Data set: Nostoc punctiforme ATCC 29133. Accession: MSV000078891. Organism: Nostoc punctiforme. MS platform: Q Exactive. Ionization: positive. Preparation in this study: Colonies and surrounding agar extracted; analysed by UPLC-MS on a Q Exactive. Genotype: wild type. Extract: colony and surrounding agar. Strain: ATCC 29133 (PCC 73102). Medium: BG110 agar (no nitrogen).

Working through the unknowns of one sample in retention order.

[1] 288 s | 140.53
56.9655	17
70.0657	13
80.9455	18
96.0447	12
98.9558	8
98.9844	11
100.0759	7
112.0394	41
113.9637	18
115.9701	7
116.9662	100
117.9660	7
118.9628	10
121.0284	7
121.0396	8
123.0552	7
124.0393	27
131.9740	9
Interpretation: No formula scored well. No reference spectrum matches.

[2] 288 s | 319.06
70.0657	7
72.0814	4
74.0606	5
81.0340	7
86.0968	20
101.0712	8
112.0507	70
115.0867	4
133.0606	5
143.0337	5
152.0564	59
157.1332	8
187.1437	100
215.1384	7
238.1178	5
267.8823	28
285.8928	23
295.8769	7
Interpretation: By mass alone: 112.0507 C4H6N3O+, 101.0712 C4H9N2O+, 86.0968 C5H12N+, 81.0340 C5H5O+, 70.0657 C4H8N+. Often a marker: 86.0968 (leucine or isoleucine immonium); isomers are possible. No formula scored well. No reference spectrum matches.

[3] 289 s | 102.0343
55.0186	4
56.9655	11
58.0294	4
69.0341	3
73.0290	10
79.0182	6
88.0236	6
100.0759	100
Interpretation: No formula scored well. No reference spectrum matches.

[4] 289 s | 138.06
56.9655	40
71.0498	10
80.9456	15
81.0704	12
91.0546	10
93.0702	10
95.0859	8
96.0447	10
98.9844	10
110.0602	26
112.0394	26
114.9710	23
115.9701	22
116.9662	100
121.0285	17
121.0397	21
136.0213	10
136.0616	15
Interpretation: No formula scored well. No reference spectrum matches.

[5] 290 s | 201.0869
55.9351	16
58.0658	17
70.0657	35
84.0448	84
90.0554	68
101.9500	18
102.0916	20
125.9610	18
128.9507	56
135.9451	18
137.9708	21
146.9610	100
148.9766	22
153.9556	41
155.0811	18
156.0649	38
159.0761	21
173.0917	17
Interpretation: By mass alone: 102.0916 C5H12NO+, 90.0554 C3H8NO2+, 84.0448 C4H6NO+, 70.0657 C4H8N+, 58.0658 C3H8N+. Often a marker: 84.0448 (glutamate or glutamine fragment), 70.0657 (proline immonium); isomers are possible. No formula scored well. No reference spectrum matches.

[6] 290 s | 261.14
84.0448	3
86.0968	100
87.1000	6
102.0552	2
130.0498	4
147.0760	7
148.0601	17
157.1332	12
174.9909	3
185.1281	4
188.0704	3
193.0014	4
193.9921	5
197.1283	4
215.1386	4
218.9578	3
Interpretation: By mass alone: 86.0968 C5H12N+. Often a marker: 86.0968 (leucine or isoleucine immonium); isomers are possible. No formula scored well. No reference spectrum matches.

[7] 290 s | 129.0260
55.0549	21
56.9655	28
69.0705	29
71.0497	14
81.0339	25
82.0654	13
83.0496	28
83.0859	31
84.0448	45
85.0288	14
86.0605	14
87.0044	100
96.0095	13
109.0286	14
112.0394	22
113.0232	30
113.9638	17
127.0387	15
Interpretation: By mass alone: 84.0448 C4H6NO+, 83.0496 C5H7O+, 81.0339 C5H5O+, 55.0549 C4H7+. Often a marker: 84.0448 (glutamate or glutamine fragment); isomers are possible. No formula scored well. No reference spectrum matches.

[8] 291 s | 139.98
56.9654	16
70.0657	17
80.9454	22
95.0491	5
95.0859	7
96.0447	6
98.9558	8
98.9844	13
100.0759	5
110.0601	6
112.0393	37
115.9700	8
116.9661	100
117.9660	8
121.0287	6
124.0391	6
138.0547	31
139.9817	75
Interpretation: No formula scored well. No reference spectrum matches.

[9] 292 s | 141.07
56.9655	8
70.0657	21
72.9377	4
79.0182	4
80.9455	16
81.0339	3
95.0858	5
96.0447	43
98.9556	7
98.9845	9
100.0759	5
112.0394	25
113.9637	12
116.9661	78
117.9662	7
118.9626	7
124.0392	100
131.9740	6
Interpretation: No formula scored well. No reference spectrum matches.

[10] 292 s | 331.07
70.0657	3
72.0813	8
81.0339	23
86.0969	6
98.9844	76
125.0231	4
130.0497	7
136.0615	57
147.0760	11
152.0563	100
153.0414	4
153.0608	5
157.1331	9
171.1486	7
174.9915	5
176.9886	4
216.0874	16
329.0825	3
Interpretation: By mass alone: 130.0497 C5H8NO3+, 86.0969 C5H12N+, 81.0339 C5H5O+, 72.0813 C4H10N+. No formula scored well. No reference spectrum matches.

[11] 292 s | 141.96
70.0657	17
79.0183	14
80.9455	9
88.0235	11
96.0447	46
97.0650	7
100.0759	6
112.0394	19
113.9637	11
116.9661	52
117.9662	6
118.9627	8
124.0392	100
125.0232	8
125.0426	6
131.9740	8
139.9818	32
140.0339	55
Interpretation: No formula scored well. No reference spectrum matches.

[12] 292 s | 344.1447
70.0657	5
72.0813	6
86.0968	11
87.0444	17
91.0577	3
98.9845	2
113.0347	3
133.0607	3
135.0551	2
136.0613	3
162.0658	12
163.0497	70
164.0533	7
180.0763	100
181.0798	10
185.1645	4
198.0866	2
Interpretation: By mass alone: 87.0444 C4H7O2+, 86.0968 C5H12N+, 72.0813 C4H10N+, 70.0657 C4H8N+. No formula scored well. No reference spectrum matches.

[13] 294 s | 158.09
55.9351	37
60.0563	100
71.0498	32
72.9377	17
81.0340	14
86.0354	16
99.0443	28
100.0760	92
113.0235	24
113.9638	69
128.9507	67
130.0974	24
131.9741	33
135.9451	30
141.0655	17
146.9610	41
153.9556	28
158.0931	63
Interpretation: No formula scored well. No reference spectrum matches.

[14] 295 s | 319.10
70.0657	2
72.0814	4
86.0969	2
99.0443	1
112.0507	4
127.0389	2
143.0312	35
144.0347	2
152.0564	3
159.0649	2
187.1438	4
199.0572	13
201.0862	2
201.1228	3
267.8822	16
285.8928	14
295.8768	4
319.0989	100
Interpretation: By mass alone: 112.0507 C4H6N3O+, 72.0814 C4H10N+. No formula scored well. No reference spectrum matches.

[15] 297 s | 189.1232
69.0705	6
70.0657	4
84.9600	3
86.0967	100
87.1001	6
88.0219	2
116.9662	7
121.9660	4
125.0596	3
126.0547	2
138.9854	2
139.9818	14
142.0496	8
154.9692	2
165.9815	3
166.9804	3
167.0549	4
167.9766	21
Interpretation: By mass alone: 86.0967 C5H12N+, 69.0705 C5H9+. Often a marker: 86.0967 (leucine or isoleucine immonium); isomers are possible. No formula scored well. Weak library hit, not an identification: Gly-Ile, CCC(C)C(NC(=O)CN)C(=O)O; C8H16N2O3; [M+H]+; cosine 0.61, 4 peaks.

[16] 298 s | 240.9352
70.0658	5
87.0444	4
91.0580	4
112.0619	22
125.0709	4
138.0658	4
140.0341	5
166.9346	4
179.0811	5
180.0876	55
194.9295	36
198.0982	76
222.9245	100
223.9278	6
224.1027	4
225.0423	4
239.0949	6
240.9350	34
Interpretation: No formula scored well. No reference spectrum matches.

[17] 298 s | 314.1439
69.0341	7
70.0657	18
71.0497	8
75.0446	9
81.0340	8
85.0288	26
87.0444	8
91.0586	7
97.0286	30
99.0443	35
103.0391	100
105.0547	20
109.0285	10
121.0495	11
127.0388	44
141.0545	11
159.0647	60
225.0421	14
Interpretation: By mass alone: 109.0285 C6H5O2+, 105.0547 C4H9O3+, 103.0391 C4H7O3+, 99.0443 C5H7O2+, 97.0286 C5H5O2+, 85.0288 C4H5O2+, 75.0446 C3H7O2+, 70.0657 C4H8N+. Often a marker: 70.0657 (proline immonium); isomers are possible. No formula scored well. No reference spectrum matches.

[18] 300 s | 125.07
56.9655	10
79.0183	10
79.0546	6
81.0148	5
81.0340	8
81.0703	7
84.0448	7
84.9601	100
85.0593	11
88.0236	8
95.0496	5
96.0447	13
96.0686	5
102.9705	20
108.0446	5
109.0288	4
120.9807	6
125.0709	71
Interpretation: By mass alone: 96.0447 C5H6NO+, 95.0496 C6H7O+, 84.0448 C4H6NO+, 81.0703 C6H9+, 81.0340 C5H5O+, 79.0546 C6H7+, 79.0183 C5H3O+. No formula scored well. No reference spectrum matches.

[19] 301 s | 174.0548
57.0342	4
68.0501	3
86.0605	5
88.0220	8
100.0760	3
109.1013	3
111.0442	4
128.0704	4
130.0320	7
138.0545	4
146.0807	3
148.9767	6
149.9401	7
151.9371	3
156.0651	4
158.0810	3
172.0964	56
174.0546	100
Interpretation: By mass alone: 100.0760 C5H10NO+, 86.0605 C4H8NO+, 68.0501 C4H6N+, 57.0342 C3H5O+. No formula scored well. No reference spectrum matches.

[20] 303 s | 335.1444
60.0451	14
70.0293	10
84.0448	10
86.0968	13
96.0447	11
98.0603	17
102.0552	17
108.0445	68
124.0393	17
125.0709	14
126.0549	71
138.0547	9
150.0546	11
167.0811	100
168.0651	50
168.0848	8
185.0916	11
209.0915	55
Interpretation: By mass alone: 108.0445 C6H6NO+, 102.0552 C4H8NO2+, 98.0603 C5H8NO+, 96.0447 C5H6NO+, 86.0968 C5H12N+, 84.0448 C4H6NO+, 70.0293 C3H4NO+, 60.0451 C2H6NO+. No formula scored well. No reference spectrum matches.

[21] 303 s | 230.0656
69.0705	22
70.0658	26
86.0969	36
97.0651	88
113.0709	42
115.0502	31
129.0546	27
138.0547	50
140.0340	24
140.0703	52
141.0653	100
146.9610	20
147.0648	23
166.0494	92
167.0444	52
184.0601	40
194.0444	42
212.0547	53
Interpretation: By mass alone: 140.0340 C6H6NO3+, 97.0651 C6H9O+, 70.0658 C4H8N+, 69.0705 C5H9+. Often a marker: 70.0658 (proline immonium); isomers are possible. No formula scored well. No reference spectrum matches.

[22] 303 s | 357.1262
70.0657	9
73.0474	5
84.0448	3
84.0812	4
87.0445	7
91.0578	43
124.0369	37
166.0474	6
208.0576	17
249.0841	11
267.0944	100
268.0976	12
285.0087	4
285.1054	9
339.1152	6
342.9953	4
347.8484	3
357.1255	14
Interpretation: By mass alone: 87.0445 C4H7O2+, 70.0657 C4H8N+. No formula scored well. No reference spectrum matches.

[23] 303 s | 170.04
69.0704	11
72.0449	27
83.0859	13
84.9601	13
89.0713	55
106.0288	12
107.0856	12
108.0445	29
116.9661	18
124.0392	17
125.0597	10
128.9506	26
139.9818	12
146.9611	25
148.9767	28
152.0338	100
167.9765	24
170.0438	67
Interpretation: By mass alone: 108.0445 C6H6NO+. No formula scored well. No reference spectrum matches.

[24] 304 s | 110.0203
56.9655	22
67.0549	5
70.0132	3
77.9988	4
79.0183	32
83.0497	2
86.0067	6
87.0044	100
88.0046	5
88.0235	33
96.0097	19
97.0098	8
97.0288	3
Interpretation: No formula scored well. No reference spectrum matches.

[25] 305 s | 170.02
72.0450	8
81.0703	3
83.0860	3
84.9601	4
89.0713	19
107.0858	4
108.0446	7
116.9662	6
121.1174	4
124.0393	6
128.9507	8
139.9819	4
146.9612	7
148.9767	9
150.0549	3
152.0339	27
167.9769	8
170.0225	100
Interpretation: By mass alone: 72.0450 C3H6NO+. No formula scored well. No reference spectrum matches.
